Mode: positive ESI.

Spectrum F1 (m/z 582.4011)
strong (>30%): 163.1483 [C12H19+] 257.2266 [C19H29+] 397.2744 501.3214 [C30H45O6+]
medium (5-30%): 95.0856 [C7H11+] 109.1013 [C8H13+] 119.0857 [C9H11+] 125.1326 [C9H17+] 133.1013 [C10H13+] 141.0547 [C7H9O3+] 147.1170 [C11H15+] 149.1327 [C11H17+] 161.1327 [C12H17+] 175.1483 [C13H19+] 191.1797 [C14H23+] 365.2481 379.2636 383.2583 415.2847 429.3009 451.2849 [C29H39O4+] 469.2955 [C29H41O5+]
Best ion formula, uncertain: C32H56NO8+. Confidence 0.53. RT = 689 s

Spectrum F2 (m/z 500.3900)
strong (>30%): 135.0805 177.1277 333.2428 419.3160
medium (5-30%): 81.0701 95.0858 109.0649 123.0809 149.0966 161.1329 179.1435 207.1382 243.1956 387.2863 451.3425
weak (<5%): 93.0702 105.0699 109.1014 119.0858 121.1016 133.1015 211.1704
By mass alone: 161.1329 C12H17+, 149.0966 C10H13O+, 135.0805 C9H11O+, 123.0809 C8H11O+, 109.0649 C7H9O+, 95.0858 C7H11+, 81.0701 C6H9+. RT = 691 s

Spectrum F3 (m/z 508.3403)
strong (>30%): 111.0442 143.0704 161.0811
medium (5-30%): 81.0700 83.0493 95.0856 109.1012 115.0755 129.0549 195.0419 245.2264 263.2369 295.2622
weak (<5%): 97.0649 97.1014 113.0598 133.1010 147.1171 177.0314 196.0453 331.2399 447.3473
Ranked ion formulas (unconfirmed): C25H51NO7P+ (score 0.58, explains 97%). Top candidate: [M+H]+ of C25H50NO7P. Assuming C25H51NO7P+: assigned ions: 263.2369 C18H31O+, 245.2264 C18H29+, 195.0419 C6H12O5P+, 177.0314 C6H10O4P+, 161.0811 C7H13O4+, 147.1171 C11H15+, 143.0704 C7H11O3+, 129.0549 C6H9O3+, 115.0755 C6H11O2+, 111.0442 C6H7O2+, 109.1012 C8H13+, 97.0649 C6H9O+, 95.0856 C7H11+, 83.0493 C5H7O+, 81.0700 C6H9+. RT = 693 s

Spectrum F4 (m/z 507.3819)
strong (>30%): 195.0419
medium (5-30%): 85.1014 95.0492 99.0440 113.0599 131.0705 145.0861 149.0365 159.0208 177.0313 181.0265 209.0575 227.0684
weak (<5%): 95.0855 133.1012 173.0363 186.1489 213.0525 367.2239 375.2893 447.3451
Ranked ion formulas (unconfirmed): C27H56O6P+ (score 0.53, explains 94%). Top candidate: [M+H]+ of C27H55O6P. Assuming C27H56O6P+: main product ions: 367.2239 C17H36O6P+, 227.0684 C7H16O6P+, 209.0575 C7H14O5P+, 195.0419 C6H12O5P+, 181.0265 C5H10O5P+, 177.0313 C6H10O4P+, 159.0208 C6H8O3P+, 149.0365 C5H10O3P+, 145.0861 C7H13O3+, 131.0705 C6H11O3+, 113.0599 C6H9O2+, 99.0440 C5H7O2+, 95.0492 C6H7O+, 85.1014 C6H13+. RT = 695 s

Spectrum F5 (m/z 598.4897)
strong (>30%): 89.0599 133.0861
medium (5-30%): 85.1014 [C6H13+] 87.0442 [C4H7O2+] 97.1013 [C7H13+] 117.0912 [C6H13O2+] 177.1124 299.2940 [C19H39O2+] 371.2280 [C16H35O9+] 581.4632 [C31H65O9+]
weak (<5%): 83.0858 [C6H11+] 99.1169 107.0705 107.0857 111.1170 131.0707 221.1386 283.1749 327.2018 343.3212 447.3474 598.4929 [precursor]
Tentatively CCCCCCCCCCCCCCCOCCOCCOCCOCCOCCOCCOCCOCCO or a related isomer (C31H64O9, [M+NH4]+). Likely class: Organooxygen compounds. Confidence 0.68. RT = 693 s.
Chance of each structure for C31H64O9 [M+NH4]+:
- 0.68 CCCCCCCCCCCCCCCOCCOCCOCCOCCOCCOCCOCCOCCO
- 0.32 not listed

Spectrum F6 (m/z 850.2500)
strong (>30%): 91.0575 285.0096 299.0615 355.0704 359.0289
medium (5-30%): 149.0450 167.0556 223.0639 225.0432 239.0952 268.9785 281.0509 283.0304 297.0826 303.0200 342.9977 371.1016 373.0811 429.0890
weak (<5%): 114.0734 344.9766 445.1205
Reads as siloxane background ion. Confidence 0.95. RT = 697 s

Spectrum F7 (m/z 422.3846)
strong (>30%): 89.0599 133.0861 195.1230 [C8H19O5+]
medium (5-30%): 85.1014 [C6H13+] 107.0704 [C4H11O3+] 151.0968 [C6H15O4+] 177.1129 345.2799 405.3579 [C23H49O5+]
weak (<5%): 117.0549
Tentatively 2-[2-[2-(2-pentadecoxyethoxy)ethoxy]ethoxy]ethanol, CCCCCCCCCCCCCCCOCCOCCOCCOCCO or a related isomer (C23H48O5, [M+NH4]+). Confidence 0.51. RT = 691 s.
Chance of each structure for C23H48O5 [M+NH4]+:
- 0.51 2-[2-[2-(2-pentadecoxyethoxy)ethoxy]ethoxy]ethanol, CCCCCCCCCCCCCCCOCCOCCOCCOCCO
- 0.49 not listed

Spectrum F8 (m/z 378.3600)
strong (>30%): 89.0599 151.0967 [C6H15O4+]
medium (5-30%): 85.1013 [C6H13+] 107.0703 [C4H11O3+] 133.0860 201.1121 346.2460 346.2831
weak (<5%): 111.0442 117.0548 129.0183 262.1885 318.2861
Tentatively 2-[2-(2-pentadecoxyethoxy)ethoxy]ethanol, CCCCCCCCCCCCCCCOCCOCCOCCO or a related isomer (C21H44O4, [M+NH4]+). Confidence 0.64. RT = 693 s.
Chance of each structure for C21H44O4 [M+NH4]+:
- 0.64 2-[2-(2-pentadecoxyethoxy)ethoxy]ethanol, CCCCCCCCCCCCCCCOCCOCCOCCO
- 0.36 not listed

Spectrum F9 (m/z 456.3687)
strong (>30%): 375.2897 [C24H39O3+]
medium (5-30%): 81.0700 [C6H9+] 95.0857 [C7H11+] 177.1279 [C12H17O+] 291.2215 407.3093
weak (<5%): 83.0859 85.0648 93.0696 97.0649 101.0962 107.0855 [C8H11+] 111.1171 [C8H15+] 121.1014 [C9H13+] 133.1010 [C10H13+] 135.0805 [C9H11O+] 135.1165 137.0956 161.1328 165.0914 227.2753 361.7725
Likely formula C26H46O5 ([M+NH4]+, ion C26H50NO5+). This scan alone may not settle the call. Confidence 0.81. RT = 696 s

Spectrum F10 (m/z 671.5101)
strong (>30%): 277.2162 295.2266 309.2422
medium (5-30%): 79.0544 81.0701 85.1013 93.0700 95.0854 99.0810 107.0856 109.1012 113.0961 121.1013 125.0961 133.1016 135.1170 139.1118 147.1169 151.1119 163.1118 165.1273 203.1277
Ranked ion formulas (unconfirmed): C38H71O9+ (score 0.84, explains 100%). Top candidate: [M+H]+ of C38H70O9. Assuming C38H71O9+: fragments: 309.2422 C19H33O3+, 295.2266 C18H31O3+, 277.2162 C18H29O2+, 203.1277 C10H19O4+, 165.1273 C11H17O+, 163.1118 C11H15O+, 151.1119 C10H15O+, 147.1169 C11H15+, 139.1118 C9H15O+, 135.1170 C10H15+, 133.1016 C10H13+, 125.0961 C8H13O+, 121.1013 C9H13+, 113.0961 C7H13O+, 109.1012 C8H13+, 107.0856 C8H11+, 99.0810 C6H11O+, 95.0854 C7H11+, 93.0700 C7H9+, 85.1013 C6H13+, 81.0701 C6H9+, 79.0544 C6H7+. RT = 696 s

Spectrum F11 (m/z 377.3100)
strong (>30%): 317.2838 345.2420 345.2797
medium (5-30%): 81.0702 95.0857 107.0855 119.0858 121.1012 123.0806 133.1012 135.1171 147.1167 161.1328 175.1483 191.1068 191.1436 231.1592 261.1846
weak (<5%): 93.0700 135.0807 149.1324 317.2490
By mass alone: 161.1328 C12H17+, 147.1167 C11H15+, 135.1171 C10H15+, 133.1012 C10H13+, 123.0806 C8H11O+, 121.1012 C9H13+, 119.0858 C9H11+, 107.0855 C8H11+, 95.0857 C7H11+, 81.0702 C6H9+. RT = 693 s

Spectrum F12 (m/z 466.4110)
strong (>30%): 89.0599 133.0861
medium (5-30%): 85.1014 [C6H13+] 95.0858 [C7H11+] 177.1123 239.1492 [C10H23O6+] 417.2990 449.3845 [C25H53O6+]
weak (<5%): 83.0857 [C6H11+] 97.1014 [C7H13+] 151.0969 [C6H15O4+] 195.1231 385.2747 447.3464
Tentatively CCCCCCCCCCCCCCCOCCOCCOCCOCCOCCO or a related isomer (C25H52O6, [M+NH4]+). Confidence 0.52. RT = 696 s.
Chance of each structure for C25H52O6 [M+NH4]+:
- 0.52 CCCCCCCCCCCCCCCOCCOCCOCCOCCOCCO
- 0.48 not listed

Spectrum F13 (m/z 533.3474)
strong (>30%): 81.0702 [C6H9+] 95.0857 [C7H11+] 109.1015 [C8H13+] 119.0856 [C9H11+] 133.1016 [C10H13+] 147.1171 [C11H15+] 163.1483 [C12H19+] 191.1796 [C14H23+] 243.2113 [C18H27+] 257.2271 [C19H29+] 365.2494 379.2623 397.2750 [C26H37O3+] 415.2856 [C26H39O4+] 501.3188
medium (5-30%): 93.0700 [C7H9+] 123.1168 [C9H15+] 145.1018 [C11H13+] 149.1327 [C11H17+] 159.1173 [C12H15+] 161.1324 [C12H17+] 383.2582 [C25H35O3+]
Likely formula C31H48O7 ([M+H]+, ion C31H49O7+). Confidence 0.86. RT = 690 s

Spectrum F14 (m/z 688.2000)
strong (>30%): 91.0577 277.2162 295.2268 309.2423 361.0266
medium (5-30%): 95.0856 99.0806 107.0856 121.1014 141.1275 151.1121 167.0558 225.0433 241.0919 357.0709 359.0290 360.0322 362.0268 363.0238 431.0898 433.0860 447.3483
Reads as siloxane background ion. This scan alone may not settle the call. Confidence 0.93. RT = 691 s

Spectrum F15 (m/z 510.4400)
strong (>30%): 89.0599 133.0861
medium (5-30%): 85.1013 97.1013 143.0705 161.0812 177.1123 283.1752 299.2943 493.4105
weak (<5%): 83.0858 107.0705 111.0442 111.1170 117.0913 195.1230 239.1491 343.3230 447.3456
By mass alone: 161.0812 C7H13O4+, 143.0705 C7H11O3+, 133.0861 C6H13O3+, 97.1013 C7H13+, 89.0599 C4H9O2+, 85.1013 C6H13+. RT = 694 s

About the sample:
Source given for the study: environmental samples
Mass spectrometer: Q Exactive
Study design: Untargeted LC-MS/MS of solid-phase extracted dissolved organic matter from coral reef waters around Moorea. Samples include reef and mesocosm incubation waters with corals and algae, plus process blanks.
This injection: material: reef seawater dissolved organic matter (PPL extract); extract: solid-phase extraction (PPL); setting: coral reef, Moorea
Dataset: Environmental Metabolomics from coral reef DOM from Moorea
